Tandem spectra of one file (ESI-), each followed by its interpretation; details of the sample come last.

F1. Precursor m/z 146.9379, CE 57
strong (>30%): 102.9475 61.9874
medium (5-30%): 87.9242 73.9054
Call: Likely inorganic or metal-containing ion. Confidence 0.80. The spectrum may be mixed. tR 209 s.

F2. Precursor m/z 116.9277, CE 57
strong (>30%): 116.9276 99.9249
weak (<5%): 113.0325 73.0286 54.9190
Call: Likely inorganic or metal-containing ion. Confidence 0.65. tR 205 s.

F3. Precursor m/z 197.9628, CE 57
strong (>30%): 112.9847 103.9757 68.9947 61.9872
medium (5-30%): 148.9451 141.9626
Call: Likely salt cluster ion: C2NO5F3Na-. Confidence 0.97. tR 208 s.

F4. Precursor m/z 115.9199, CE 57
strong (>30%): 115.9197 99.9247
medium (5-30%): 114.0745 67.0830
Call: Likely inorganic or metal-containing ion. A better scan would help confirm this. Confidence 0.78. The spectrum may be mixed. tR 205 s.

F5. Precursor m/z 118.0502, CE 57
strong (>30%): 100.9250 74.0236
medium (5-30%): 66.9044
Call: Ion formula probably C4H8NO3-. tR 208 s.

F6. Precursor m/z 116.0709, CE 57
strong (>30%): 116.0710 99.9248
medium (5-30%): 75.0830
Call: Ion formula probably C5H10NO2-. A better scan would help confirm this. tR 207 s.

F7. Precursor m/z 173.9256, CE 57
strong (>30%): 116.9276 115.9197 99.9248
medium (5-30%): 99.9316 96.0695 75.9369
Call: Likely metal adduct ion. Confidence 0.86. tR 205 s.

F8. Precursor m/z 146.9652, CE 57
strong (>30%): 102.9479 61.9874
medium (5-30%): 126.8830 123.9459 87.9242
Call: Likely inorganic or metal-containing ion. Confidence 0.65. The spectrum may be mixed. tR 207 s.

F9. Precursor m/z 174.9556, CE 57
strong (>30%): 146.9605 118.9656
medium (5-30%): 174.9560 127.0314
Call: Ion formula probably CH5O6P2-. Confidence 0.52. tR 206 s.
Possible structures for CH6O6P2 [M-H]- (probability): 41% Medronic acid, O=P(O)(O)CP(=O)(O)O | 59% other
Fragment ions: 146.9605 H5O5P2- | 174.9560 CH5O6P2- (precursor)

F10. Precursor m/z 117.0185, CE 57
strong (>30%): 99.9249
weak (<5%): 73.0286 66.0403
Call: The ion is C4H5O4-. A better scan would help confirm this. The spectrum may be mixed. tR 205 s.

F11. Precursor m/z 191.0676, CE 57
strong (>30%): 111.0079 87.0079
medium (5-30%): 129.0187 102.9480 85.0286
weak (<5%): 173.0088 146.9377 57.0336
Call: Ion formula probably C6H11N2O5-. Confidence 0.80. The spectrum may be mixed. tR 205 s.
Fragment ions: 57.0336 C3H5O- | 85.0286 C4H5O2- | 87.0079 C3H3O3- | 111.0079 C5H3O3- | 129.0187 C5H5O4-

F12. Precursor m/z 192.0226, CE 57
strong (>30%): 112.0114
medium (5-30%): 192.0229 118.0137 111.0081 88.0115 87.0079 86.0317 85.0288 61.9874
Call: The ion is C6H7O7-. The selected precursor is its M+1 isotope peak. tR 208 s.

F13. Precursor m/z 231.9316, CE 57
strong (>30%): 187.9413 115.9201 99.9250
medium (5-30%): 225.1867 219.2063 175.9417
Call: Likely inorganic or metal-containing ion. Confidence 0.80. tR 209 s.

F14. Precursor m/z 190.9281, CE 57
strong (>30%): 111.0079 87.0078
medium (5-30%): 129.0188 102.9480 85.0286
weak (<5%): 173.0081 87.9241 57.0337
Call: Likely inorganic or metal-containing ion. A better scan would help confirm this. Confidence 0.78. The spectrum may be mixed. tR 208 s.

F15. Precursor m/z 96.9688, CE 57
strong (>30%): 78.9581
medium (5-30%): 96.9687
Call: Ion formula probably CH2ClO3-. A better scan would help confirm this. Confidence 0.79. tR 208 s.
Fragment ions: 78.9581 CClO2- | 96.9687 CH2ClO3- (precursor)

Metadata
Acquired on: Thermo Q Exactive HF hybrid Orbitrap
This injection: run type: medium control; treatment: Imipraminehydrochloride; material: bacterial growth medium; medium: Brain Heart Infusion; dose: 20 µM
Project: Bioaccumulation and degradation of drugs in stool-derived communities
